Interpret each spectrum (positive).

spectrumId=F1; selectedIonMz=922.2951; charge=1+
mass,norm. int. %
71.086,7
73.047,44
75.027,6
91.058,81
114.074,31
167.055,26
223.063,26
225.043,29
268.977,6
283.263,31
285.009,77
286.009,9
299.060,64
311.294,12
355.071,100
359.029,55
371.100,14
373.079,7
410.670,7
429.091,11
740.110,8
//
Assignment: Reads as siloxane background ion. Confidence 0.95. tR 11.1 min.

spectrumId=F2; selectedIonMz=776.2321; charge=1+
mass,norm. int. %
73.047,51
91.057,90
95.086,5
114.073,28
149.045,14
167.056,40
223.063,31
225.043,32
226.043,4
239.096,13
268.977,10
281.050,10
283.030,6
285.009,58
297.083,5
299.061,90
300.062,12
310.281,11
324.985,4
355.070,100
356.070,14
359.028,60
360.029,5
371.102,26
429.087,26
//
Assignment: Reads as siloxane background ion. Confidence 0.95. tR 11.2 min.

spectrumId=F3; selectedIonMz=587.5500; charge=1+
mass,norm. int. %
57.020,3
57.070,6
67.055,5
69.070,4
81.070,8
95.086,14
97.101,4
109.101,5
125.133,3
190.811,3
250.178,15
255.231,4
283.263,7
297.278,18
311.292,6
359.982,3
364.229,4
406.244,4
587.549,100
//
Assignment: Low-mass fragments fit 125.133 C9H17+, 109.101 C8H13+, 97.101 C7H13+, 95.086 C7H11+, 81.070 C6H9+, 69.070 C5H9+, 67.055 C5H7+, 57.070 C4H9+. tR 11.2 min.

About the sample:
Mass spectrometer: Q Exactive
Run type: blank
Method: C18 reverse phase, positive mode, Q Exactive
Project: ONR Primary - plasma
Tags: sleep, GNPS, plasma, metabolomics
Repository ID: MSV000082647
